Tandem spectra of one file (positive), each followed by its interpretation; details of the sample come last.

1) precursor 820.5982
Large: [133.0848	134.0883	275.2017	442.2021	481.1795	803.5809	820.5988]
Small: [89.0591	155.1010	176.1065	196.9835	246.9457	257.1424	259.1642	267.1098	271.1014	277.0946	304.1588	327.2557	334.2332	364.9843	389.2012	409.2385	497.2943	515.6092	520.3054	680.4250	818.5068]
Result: Ion formula probably C40H86NO15+. This spectrum alone may not be enough to confirm it. Elutes at 407 s.

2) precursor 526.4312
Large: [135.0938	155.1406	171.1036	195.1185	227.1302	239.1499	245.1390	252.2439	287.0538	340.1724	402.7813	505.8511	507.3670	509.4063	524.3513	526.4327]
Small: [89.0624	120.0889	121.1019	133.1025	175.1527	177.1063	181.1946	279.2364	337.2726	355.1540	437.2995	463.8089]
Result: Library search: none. No formula scored well. By mass alone: 121.1019 C9H13+. Elutes at 409 s.

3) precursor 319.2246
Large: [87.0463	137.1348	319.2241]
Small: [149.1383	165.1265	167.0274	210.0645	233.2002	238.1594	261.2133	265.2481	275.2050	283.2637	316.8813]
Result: Ion formula probably C18H32NaO3+. This ion alone may not settle the call. Elutes at 400 s.

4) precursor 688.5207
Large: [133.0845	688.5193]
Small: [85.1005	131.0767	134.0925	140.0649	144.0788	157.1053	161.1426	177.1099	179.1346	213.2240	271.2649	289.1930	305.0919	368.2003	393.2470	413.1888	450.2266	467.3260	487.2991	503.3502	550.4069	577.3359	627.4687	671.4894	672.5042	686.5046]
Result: Ion formula C34H74NO12+; adduct and structure open. A better scan would help confirm this. Elutes at 410 s.

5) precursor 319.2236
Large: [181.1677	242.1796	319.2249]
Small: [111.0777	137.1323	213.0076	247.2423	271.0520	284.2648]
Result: Ion formula C18H32NaO3+; adduct and structure open. This ion alone may not settle the call. Elutes at 397 s.

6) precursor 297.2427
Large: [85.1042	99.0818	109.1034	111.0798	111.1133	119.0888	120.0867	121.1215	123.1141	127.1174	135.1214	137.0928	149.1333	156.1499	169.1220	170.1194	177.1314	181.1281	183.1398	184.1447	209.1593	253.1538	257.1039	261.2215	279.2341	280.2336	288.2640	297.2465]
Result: Ion formula C18H33O3+; adduct and structure open. Some main peaks are unassigned, so the spectrum may be mixed. Elutes at 396 s.

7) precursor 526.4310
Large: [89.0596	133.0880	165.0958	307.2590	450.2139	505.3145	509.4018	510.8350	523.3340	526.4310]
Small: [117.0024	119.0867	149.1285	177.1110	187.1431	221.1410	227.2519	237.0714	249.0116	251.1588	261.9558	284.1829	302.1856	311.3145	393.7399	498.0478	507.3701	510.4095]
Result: Ion formula probably C27H60NO8+. This spectrum alone may not be enough to confirm it. Elutes at 410 s.

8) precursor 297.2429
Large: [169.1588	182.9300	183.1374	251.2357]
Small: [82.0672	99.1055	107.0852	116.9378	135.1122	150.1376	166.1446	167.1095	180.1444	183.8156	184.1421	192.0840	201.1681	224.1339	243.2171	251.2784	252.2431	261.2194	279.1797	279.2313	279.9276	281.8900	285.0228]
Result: Likely formula C18H32O3 ([M+H]+, ion C18H33O3+). Some main peaks are unassigned, so the spectrum may be mixed. Elutes at 397 s.

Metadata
Source: Homo sapiens
Acquired on: maXis
Clinical group: healthy
Method: C18 reverse phase, ESI positive, maXis
Material: skin swab
Extract: ethanol-water (1:1)
Title: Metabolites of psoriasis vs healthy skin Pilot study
